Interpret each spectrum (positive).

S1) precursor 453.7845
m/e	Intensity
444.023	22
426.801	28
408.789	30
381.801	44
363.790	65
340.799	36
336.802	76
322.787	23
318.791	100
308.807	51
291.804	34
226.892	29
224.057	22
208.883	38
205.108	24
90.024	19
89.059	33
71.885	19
Likely inorganic or metal-containing ion. Eluted at 386 s. CE 35.

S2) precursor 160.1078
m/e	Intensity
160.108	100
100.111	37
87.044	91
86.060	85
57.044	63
Likely formula C6H13N3O2 ([M+H]+, ion C6H14N3O2+). Eluted at 388 s. CE 35.
Chance of each structure for C6H13N3O2 [M+H]+: 4-(1,2,4-triazolidin-1-yl)butanoic acid, O=C(O)CCCN1CNCN1 0.08 | 4-(triazolidin-1-yl)butanoic acid, O=C(O)CCCN1CCNN1 0.05 | 4-[(N'-methylcarbamimidoyl)amino]butanoic acid, CN=C(N)NCCCC(=O)O 0.05 | something else 0.82
Peak assignments: 57.044 = C2H5N2+ | 86.060 = C4H8NO+ (C2H6N2O lost) | 87.044 = C4H7O2+ (C2H7N3 lost) | 160.108 = precursor

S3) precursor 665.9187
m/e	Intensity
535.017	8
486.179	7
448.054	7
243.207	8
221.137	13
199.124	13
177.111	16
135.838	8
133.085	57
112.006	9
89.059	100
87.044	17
Formula: undetermined. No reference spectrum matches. The spectrum may be mixed. Eluted at 381 s. CE 35.

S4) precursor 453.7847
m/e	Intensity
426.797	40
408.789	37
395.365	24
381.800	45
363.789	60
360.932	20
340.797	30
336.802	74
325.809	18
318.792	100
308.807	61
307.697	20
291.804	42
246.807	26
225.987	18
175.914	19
Likely inorganic or metal-containing ion. Eluted at 379 s. CE 35.

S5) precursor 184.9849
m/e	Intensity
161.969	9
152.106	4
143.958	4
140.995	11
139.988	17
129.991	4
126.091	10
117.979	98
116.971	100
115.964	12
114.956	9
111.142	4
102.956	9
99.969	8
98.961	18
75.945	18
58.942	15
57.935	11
Likely inorganic or metal-containing ion. Eluted at 387 s. CE 35.

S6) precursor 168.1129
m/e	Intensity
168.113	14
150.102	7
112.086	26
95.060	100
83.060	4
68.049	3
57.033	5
Tentatively N-[2-(1H-imidazol-5-yl)ethyl]propanamide, CCC(=O)NCCc1cnc[nH]1 or a related isomer (C8H13N3O, [M+H]+). This structure is predicted, not taken from a compound database. Class: Azoles. Eluted at 383 s. CE 35.
Chance of each structure for C8H13N3O [M+H]+: N-[2-(1H-imidazol-5-yl)ethyl]propanamide, CCC(=O)NCCc1cnc[nH]1 (in silico) 0.69 | something else 0.31
Peak assignments: 57.033 = C3H5O+ | 95.060 = C5H7N2+ (C3H7NO lost) | 112.086 = C5H10N3+ (C3H4O lost) | 150.102 = C8H12N3+ (H2O lost) | 168.113 = precursor

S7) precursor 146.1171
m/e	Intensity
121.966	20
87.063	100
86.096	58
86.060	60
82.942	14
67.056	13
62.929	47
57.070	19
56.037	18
The ion is C7H16NO2+. Much of the strong signal is not assigned to this ion. The spectrum may be mixed. Eluted at 379 s. CE 35.

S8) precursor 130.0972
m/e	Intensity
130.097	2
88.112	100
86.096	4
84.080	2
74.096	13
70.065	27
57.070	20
Likely formula C5H11N3O ([M+H]+, ion C5H12N3O+). The spectrum may be mixed. Eluted at 388 s. CE 35.

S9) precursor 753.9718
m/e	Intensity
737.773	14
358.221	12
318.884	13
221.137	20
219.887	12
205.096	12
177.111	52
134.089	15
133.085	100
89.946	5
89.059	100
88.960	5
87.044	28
Formula: undetermined. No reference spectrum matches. The spectrum may be mixed. Eluted at 378 s. CE 35.

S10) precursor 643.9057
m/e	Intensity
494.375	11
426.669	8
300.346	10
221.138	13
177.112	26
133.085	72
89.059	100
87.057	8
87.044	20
Formula: undetermined. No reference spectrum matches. The spectrum may be mixed. Eluted at 387 s. CE 35.

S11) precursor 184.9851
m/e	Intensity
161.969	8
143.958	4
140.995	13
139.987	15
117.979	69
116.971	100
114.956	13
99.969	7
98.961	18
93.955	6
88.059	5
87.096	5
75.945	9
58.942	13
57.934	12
Likely inorganic or metal-containing ion. Eluted at 381 s. CE 35.

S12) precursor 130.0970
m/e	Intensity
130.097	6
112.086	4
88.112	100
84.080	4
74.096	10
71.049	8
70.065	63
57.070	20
Likely formula C5H11N3O ([M+H]+, ion C5H12N3O+). The spectrum may be mixed. Eluted at 382 s. CE 35.

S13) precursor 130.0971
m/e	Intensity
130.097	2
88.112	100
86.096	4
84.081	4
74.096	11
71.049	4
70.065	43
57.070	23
Likely formula C5H11N3O ([M+H]+, ion C5H12N3O+). The spectrum may be mixed. Eluted at 385 s. CE 35.

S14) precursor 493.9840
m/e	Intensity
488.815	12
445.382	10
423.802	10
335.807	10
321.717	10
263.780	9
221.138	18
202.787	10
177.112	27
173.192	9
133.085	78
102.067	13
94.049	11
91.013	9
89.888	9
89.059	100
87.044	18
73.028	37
Formula: undetermined. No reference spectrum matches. The spectrum may be mixed. Eluted at 378 s. CE 35.

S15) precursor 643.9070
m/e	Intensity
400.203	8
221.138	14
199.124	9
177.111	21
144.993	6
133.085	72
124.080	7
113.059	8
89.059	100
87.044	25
Formula: undetermined. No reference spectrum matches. The spectrum may be mixed. Eluted at 380 s. CE 35.

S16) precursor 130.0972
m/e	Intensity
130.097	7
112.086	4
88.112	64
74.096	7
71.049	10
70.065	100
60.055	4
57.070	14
Likely formula C5H11N3O ([M+H]+, ion C5H12N3O+). The spectrum may be mixed. Eluted at 379 s. CE 35.
Chance of each structure for C5H11N3O [M+H]+: 4-guanidinobutanal, N=C(N)NCCCC=O 0.18 | 2-hydroxypyrrolidine-1-carboximidamide, N=C(N)N1CCCC1O 0.13 | something else 0.69
Peak assignments: 57.070 = C4H9+ (CH3N3O lost) | 70.065 = C4H8N+ (CH4N2O lost) | 71.049 = C4H7O+ (CH5N3 lost) | 74.096 = C4H12N+ (CN2O lost) | 112.086 = C5H10N3+ (H2O lost) | 130.097 = precursor

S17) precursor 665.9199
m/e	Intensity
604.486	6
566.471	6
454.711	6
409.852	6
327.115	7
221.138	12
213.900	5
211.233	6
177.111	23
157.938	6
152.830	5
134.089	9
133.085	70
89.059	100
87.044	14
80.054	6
Formula: undetermined. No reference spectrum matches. The spectrum may be mixed. Eluted at 384 s. CE 35.

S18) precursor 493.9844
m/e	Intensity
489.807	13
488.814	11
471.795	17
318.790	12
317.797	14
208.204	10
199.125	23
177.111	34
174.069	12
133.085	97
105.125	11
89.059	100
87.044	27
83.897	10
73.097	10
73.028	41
Formula: undetermined. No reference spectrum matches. The spectrum may be mixed. Eluted at 382 s. CE 35.

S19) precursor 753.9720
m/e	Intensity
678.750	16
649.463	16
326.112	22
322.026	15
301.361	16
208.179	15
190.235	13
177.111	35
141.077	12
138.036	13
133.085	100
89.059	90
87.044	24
Formula: undetermined. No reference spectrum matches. The spectrum may be mixed. Eluted at 382 s. CE 35.

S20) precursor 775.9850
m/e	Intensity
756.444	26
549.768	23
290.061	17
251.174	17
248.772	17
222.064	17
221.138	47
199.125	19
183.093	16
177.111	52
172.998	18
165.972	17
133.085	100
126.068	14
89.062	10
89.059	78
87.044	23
Formula: undetermined. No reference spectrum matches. The spectrum may be mixed. Eluted at 378 s. CE 35.

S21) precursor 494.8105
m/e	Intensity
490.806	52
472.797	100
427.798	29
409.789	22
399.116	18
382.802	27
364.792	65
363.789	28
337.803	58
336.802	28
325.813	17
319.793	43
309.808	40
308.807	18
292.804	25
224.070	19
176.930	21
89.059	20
Likely inorganic or metal-containing ion. Eluted at 383 s. CE 35.

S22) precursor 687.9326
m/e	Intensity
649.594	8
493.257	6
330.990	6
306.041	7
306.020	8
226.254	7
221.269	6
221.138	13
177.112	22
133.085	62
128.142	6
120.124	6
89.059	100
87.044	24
Formula: undetermined. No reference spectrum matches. The spectrum may be mixed. Eluted at 380 s. CE 35.

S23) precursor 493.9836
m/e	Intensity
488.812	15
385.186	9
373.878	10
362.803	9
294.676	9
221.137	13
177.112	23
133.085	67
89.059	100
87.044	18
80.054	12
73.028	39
Formula: undetermined. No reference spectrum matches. The spectrum may be mixed. Eluted at 387 s. CE 35.

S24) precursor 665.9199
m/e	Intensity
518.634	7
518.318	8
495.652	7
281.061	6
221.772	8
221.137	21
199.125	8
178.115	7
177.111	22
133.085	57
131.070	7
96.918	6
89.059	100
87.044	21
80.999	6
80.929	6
Formula: undetermined. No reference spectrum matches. The spectrum may be mixed. Eluted at 387 s. CE 35.

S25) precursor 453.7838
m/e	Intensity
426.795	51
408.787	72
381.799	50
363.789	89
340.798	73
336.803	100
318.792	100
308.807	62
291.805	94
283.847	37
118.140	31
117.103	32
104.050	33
Likely inorganic or metal-containing ion. Eluted at 382 s. CE 35.

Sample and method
Sample origin: Homo sapiens
Instrument: Obitrap ID-X Tribrid
Study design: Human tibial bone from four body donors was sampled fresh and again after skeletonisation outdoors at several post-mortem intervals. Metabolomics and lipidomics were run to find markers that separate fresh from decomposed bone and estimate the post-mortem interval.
Method: HILIC, positive ESI, metabolomics
Decomposition stage: Skeletonised
Clinical group: deceased body donor
Time: 872 days post-mortem
Material: tibial bone
Title: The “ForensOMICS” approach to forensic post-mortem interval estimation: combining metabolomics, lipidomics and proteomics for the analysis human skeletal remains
